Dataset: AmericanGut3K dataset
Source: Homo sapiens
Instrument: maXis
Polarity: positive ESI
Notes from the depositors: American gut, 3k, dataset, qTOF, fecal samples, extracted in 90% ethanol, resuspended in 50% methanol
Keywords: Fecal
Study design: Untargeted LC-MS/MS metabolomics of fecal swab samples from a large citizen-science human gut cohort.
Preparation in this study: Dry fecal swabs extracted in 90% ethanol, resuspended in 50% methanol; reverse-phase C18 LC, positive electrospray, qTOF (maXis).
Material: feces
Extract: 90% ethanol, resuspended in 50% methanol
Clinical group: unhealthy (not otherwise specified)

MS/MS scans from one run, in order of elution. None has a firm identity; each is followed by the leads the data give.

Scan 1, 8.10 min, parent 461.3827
Strong: 311.2927 [C20H39O2+], 312.2941
Medium: 89.0604
Weak: 125.1310, 133.0848, 165.0921, 186.0947, 193.0543, 196.1242, 226.0260, 227.2022, 239.1415, 263.2710, 275.1329, 314.9218, 391.1856, 442.3142, 461.3773 [precursor]
Which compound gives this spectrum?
Likely formula C26H52O6 ([M+H]+, ion C26H53O6+). Likely class: Fatty Acyls. A better scan would help confirm this. (p = 0.89).
Possible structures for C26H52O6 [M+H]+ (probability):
  2-[2-[2-(2-hydroxyethoxy)ethoxy]ethoxy]ethyl octadecanoate, CCCCCCCCCCCCCCCCCC(=O)OCCOCCOCCOCCO: 0.30
  not listed: 0.70

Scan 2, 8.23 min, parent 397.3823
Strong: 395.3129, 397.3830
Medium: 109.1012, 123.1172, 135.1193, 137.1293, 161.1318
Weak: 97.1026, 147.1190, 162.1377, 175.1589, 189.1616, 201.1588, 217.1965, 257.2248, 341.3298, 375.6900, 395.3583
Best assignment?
The ion is C29H49+. A better scan would help confirm this.

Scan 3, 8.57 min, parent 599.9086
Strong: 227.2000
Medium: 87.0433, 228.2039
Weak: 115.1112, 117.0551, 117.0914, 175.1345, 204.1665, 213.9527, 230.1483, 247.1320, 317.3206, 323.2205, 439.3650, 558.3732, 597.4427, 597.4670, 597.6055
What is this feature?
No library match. No formula scored well. Low-mass fragments fit 117.0551 C5H9O3+, 87.0433 C4H7O2+.

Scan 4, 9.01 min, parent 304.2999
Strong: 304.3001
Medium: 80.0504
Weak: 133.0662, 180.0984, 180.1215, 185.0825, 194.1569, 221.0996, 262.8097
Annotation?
[M]+ of C21H38N; a weak lead is Cetylpyridinium, CCCCCCCCCCCCCCCC[n+]1ccccc1 or something close to it.

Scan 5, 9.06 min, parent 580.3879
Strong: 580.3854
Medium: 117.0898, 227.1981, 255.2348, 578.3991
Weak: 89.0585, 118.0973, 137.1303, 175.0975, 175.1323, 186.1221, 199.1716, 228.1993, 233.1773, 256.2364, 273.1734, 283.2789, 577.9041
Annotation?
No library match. No formula scored well. Low-mass fragments fit 118.0973 C4H12N3O+, 89.0585 C4H9O2+. Possible markers: 89.0585 (polyethylene glycol unit).

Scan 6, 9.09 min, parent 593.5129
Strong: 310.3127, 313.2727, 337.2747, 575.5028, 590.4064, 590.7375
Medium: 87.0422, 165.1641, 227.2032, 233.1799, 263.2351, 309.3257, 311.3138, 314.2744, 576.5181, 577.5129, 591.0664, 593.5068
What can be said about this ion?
Ion formula probably C37H69O5+.

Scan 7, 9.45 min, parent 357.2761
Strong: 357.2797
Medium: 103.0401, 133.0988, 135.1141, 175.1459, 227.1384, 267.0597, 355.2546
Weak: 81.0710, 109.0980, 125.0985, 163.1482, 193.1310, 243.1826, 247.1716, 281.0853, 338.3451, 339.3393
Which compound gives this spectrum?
Ion formula probably C24H37O2+. A better scan would help confirm this.

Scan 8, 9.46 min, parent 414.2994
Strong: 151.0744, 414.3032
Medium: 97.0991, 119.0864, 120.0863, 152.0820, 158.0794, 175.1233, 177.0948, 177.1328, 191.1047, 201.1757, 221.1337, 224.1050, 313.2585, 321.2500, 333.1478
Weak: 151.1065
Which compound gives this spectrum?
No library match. No formula scored well. Low-mass fragments fit 151.1065 C5H15N2O3+.

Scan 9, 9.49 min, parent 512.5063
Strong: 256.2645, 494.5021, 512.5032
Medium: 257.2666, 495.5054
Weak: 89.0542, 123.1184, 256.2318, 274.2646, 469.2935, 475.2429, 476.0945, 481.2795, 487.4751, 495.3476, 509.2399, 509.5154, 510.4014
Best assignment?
The ion is C32H66NO3+. A better scan would help confirm this.

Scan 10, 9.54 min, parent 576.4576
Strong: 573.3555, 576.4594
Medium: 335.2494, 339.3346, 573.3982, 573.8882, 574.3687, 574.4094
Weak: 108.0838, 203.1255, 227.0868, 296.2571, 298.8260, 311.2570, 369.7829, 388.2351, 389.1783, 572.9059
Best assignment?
Ion formula probably C33H63NNaO5+. This ion alone may not settle the call.

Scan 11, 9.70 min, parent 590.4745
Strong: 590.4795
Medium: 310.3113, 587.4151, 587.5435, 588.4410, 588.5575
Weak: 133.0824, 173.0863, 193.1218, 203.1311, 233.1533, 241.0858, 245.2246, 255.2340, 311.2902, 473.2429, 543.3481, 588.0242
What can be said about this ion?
Ion formula probably C36H64NO5+. A better scan would help confirm this.

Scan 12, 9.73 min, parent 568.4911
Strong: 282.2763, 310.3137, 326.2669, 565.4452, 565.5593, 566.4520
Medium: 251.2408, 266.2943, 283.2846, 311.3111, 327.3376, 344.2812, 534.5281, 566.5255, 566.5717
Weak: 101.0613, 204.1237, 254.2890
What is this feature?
Ion formula probably C34H66NO5+. A better scan would help confirm this. Much of the strong signal is not assigned to this ion.

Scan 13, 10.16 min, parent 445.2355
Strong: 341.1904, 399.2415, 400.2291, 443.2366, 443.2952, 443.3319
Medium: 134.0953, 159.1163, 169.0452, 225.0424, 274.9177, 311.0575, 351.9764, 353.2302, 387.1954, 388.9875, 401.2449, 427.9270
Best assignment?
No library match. No formula scored well. Precursor loses CO2 to 401.2449. Low-mass fragments fit 159.1163 C12H15+.
